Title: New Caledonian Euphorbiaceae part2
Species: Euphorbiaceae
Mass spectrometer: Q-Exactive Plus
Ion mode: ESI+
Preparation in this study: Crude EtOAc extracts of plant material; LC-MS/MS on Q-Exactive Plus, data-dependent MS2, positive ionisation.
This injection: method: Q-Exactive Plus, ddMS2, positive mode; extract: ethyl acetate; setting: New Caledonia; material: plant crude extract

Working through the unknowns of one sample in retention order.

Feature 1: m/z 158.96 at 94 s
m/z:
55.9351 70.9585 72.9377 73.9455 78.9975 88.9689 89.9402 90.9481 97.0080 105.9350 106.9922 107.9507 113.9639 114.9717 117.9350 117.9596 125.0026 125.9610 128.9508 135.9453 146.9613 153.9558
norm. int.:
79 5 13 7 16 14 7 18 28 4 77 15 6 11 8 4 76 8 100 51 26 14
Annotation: Likely inorganic or metal-containing ion.

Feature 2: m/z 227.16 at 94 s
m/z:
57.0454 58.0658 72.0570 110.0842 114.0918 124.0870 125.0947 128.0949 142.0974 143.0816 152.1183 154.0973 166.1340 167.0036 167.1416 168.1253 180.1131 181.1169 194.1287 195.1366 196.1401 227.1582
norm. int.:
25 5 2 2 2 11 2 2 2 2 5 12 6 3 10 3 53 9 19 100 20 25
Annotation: Fragments with one fitting formula: 154.0973 C7H12N3O+, 152.1183 C8H14N3+, 124.0870 C6H10N3+, 58.0658 C3H8N+, 57.0454 C2H5N2+.

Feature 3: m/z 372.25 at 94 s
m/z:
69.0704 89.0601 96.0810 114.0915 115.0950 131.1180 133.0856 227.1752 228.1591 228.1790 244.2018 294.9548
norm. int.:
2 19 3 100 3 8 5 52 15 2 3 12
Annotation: Fragments with one fitting formula: 131.1180 C6H15N2O+, 114.0915 C6H12NO+, 89.0601 C4H9O2+.

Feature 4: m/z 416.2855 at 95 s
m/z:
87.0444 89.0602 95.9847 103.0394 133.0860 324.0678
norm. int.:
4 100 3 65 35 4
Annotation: Fragments with one fitting formula: 133.0860 C6H13O3+, 103.0394 C4H7O3+, 89.0602 C4H9O2+.

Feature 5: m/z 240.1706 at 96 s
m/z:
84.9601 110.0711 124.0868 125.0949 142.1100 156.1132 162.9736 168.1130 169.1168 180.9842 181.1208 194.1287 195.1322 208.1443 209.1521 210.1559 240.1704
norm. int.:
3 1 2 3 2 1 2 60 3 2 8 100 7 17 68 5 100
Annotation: Fragments with one fitting formula: 168.1130 C8H14N3O+.

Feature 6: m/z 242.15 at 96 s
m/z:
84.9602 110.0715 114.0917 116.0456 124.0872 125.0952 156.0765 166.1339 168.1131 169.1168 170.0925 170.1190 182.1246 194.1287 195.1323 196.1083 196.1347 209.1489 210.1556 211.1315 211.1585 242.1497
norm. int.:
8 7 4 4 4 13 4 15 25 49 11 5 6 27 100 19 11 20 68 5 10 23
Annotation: Fragments with one fitting formula: 170.0925 C7H12N3O2+, 168.1131 C8H14N3O+, 166.1339 C9H16N3+, 110.0715 C5H8N3+.

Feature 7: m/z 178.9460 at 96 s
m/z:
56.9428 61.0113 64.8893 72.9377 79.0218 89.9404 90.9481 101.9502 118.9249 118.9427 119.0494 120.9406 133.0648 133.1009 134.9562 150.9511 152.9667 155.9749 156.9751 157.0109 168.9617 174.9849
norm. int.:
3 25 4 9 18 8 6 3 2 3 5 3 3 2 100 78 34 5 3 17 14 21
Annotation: Likely inorganic or metal-containing ion.

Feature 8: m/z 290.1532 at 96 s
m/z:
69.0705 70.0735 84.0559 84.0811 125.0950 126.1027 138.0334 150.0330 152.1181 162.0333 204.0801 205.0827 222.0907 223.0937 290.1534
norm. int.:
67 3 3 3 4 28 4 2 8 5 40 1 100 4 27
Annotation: Fragments with one fitting formula: 152.1181 C8H14N3+, 126.1027 C6H12N3+, 69.0705 C5H9+.

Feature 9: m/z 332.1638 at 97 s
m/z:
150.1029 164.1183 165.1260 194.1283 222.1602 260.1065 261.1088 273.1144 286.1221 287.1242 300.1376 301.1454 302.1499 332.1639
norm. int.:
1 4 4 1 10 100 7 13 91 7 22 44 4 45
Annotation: No confident match or formula.

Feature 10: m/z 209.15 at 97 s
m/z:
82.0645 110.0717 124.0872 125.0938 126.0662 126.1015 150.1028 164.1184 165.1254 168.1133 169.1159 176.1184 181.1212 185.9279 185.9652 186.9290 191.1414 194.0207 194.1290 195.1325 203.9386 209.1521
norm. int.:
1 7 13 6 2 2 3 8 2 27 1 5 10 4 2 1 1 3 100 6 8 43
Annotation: Fragments with one fitting formula: 164.1184 C9H14N3+, 124.0872 C6H10N3+, 110.0717 C5H8N3+.

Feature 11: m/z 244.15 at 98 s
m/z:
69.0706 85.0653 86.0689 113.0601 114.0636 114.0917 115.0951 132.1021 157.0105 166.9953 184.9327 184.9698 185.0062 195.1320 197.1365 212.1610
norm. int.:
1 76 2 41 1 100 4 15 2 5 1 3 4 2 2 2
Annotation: Fragments with one fitting formula: 114.0917 C6H12NO+, 85.0653 C5H9O+.

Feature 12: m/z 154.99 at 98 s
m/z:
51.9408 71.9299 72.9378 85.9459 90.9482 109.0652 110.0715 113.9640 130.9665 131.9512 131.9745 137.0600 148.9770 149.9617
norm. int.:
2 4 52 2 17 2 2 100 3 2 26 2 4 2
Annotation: Likely inorganic or metal-containing ion.

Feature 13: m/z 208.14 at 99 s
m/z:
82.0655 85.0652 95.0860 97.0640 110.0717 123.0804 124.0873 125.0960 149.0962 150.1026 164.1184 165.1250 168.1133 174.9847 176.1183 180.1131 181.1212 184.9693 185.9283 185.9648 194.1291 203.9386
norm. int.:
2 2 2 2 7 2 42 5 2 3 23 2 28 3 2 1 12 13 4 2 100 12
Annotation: Unassigned.

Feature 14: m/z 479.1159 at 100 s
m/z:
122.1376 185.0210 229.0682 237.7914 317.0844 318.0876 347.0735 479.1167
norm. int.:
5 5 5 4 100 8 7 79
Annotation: Not annotated.

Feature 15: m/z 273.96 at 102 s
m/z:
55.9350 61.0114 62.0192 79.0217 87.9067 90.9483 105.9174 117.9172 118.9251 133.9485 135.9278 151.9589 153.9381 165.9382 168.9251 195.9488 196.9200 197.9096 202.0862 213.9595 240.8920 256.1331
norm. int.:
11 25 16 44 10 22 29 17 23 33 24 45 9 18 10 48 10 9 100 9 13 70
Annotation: Likely inorganic or metal-containing ion.

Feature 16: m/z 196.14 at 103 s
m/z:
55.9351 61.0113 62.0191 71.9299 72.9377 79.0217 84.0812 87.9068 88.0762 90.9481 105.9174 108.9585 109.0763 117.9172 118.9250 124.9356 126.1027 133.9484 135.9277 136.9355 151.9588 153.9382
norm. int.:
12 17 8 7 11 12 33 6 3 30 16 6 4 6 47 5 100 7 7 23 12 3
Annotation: No annotation.

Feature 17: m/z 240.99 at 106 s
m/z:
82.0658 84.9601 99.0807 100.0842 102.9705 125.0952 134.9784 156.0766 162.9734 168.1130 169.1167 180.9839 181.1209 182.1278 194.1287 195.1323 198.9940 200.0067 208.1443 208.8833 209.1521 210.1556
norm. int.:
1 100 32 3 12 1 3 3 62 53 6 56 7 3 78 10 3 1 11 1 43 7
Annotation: Unassigned.

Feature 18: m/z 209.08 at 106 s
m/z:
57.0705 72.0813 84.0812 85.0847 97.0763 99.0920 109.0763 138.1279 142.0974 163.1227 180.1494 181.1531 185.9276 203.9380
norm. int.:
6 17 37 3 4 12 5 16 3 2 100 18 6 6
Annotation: Fragments with one fitting formula: 99.0920 C5H11N2+, 72.0813 C4H10N+, 57.0705 C4H9+.

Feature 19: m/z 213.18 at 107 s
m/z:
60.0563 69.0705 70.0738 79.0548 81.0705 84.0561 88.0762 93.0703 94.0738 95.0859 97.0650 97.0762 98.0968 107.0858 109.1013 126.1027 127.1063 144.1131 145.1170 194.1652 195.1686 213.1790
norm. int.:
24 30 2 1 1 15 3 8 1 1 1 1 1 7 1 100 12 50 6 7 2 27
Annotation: Likely formula C11H21N3O ([M+H]+, ion C11H22N3O+). What was isolated is the M+1 isotope of that ion.

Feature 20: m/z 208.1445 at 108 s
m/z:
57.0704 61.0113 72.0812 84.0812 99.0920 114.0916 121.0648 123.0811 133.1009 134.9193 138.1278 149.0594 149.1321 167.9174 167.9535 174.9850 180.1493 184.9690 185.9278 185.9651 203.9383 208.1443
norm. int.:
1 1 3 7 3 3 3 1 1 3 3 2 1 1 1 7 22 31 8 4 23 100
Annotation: Fragments with one fitting formula: 138.1278 C9H16N+, 121.0648 C8H9O+, 114.0916 C6H12NO+, 99.0920 C5H11N2+, 84.0812 C5H10N+, 72.0812 C4H10N+.

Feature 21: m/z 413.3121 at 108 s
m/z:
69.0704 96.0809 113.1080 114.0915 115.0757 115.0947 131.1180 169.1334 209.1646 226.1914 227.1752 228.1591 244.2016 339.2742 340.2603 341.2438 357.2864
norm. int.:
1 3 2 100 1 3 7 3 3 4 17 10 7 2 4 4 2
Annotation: Fragments with one fitting formula: 131.1180 C6H15N2O+, 114.0915 C6H12NO+.

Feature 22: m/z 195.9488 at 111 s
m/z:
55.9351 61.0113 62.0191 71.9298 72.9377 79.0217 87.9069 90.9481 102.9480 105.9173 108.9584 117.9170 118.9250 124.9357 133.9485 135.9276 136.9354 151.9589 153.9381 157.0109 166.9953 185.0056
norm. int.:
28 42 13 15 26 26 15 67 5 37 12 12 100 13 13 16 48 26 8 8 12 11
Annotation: Likely inorganic or metal-containing ion.
